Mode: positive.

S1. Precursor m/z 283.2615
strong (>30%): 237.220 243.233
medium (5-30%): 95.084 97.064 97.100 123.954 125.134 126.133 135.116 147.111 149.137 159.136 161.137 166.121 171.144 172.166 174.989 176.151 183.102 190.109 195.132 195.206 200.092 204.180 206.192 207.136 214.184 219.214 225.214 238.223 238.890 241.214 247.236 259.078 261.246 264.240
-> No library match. Candidate ion formulas, none certain: C18H35O2+ (30% of fragment height). Precursor loses C3H6 to 241.214, C2H6O to 237.220. Observed at 7.3 min.

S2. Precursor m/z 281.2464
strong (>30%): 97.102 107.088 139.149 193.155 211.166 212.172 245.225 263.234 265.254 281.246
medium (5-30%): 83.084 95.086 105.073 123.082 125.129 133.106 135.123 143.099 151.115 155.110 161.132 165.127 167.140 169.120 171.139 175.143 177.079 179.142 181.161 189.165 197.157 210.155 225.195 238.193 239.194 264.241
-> Ion formula C18H33O2+; adduct and structure open. Observed at 7.4 min.

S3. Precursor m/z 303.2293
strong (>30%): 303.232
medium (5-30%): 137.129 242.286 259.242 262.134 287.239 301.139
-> Ion formula probably C20H31O2+. This scan alone may not settle the call. Observed at 7.4 min.

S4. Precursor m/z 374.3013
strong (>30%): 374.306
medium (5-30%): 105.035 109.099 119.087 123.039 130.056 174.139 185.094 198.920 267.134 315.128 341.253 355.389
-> Ion formula C22H41NNaO2+; adduct and structure open. This ion alone may not settle the call. Observed at 7.4 min.

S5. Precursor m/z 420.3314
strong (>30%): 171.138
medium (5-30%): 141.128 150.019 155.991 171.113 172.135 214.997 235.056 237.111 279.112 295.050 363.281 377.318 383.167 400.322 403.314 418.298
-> Ion formula C22H46NO6+; adduct and structure open. This ion alone may not settle the call. Observed at 7.5 min.

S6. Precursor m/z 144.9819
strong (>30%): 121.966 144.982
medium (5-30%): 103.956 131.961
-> Likely inorganic or metal-containing ion. Observed at 7.6 min.

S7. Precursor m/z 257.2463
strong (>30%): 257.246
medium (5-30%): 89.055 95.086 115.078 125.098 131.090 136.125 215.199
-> Likely formula C16H32O2 ([M+H]+, ion C16H33O2+). Observed at 7.6 min.

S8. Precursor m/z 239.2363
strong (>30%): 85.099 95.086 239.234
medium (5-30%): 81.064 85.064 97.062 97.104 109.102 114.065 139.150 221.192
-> Ion formula probably C16H31O+. Observed at 7.7 min.
Structure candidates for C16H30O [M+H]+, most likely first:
- Hexadec-8-en-2-one, CCCCCCCC=CCCCCCC(C)=O: 16%
- Hexadec-10-en-2-one, CCCCCC=CCCCCCCCC(C)=O: 12%
- 14-Methylpentadec-10-en-2-one, CC(=O)CCCCCCCC=CCCC(C)C: 8%
- 14-Methylpentadec-8-en-2-one, CC(=O)CCCCCC=CCCCCC(C)C: 5%
- 2-hexyldec-2-enal, CCCCCCCC=C(C=O)CCCCCC: 4%
- none of these: 55%
Peak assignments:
- 239.234 = C16H31O+ precursor
- 109.102 = C8H13+
- 95.086 = C7H11+
- 85.064 = C5H9O+

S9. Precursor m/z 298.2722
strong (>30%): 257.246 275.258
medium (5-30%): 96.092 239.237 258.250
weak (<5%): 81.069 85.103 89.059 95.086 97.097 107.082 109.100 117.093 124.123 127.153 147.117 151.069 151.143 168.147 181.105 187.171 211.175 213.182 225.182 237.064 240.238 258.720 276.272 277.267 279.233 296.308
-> Ion formula C18H36NO2+; adduct and structure open. This scan alone may not settle the call. Observed at 7.7 min.
Peak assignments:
- 257.246 = C16H33O2+
- 239.237 = C16H31O+
- 109.100 = C8H13+

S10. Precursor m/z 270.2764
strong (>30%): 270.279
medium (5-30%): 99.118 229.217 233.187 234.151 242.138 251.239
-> Ion formula probably C17H36NO+. This scan alone may not settle the call. Observed at 7.7 min.

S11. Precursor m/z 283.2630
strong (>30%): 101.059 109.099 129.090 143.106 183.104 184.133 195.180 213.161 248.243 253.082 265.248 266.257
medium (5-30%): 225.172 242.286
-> Ion formula probably C18H35O2+. Much of the strong signal is not assigned to this ion. Observed at 7.8 min.

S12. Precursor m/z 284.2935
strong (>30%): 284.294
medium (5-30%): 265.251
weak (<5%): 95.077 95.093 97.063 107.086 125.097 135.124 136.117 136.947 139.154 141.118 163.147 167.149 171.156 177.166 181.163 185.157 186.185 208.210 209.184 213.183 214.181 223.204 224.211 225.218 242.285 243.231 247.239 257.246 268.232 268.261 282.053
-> Ion formula probably C18H38NO+. Observed at 7.8 min.

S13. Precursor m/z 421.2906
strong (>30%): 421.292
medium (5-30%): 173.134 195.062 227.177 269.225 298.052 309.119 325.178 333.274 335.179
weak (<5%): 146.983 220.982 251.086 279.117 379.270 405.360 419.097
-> Ion formula C23H42NaO5+; adduct and structure open. This ion alone may not settle the call. Observed at 7.8 min.

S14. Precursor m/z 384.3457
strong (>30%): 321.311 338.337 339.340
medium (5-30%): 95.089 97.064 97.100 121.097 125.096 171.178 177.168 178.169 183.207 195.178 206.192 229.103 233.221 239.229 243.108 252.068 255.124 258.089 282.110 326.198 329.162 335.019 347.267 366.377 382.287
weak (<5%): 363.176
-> Ion formula probably C23H46NO3+. Much of the strong signal is not assigned to this ion. Observed at 7.8 min.

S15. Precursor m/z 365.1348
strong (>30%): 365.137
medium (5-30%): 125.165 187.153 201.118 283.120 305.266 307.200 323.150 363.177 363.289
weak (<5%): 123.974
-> Ion formula probably C20H22NaO5+. This scan alone may not settle the call. Observed at 7.8 min.

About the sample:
Instrument: maXis
Study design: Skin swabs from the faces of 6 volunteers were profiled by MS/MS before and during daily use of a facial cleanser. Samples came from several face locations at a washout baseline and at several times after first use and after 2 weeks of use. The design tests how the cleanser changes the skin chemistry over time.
Run type: blank
Title: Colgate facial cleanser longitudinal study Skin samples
Tags: Facial cleanser, skin, temporal
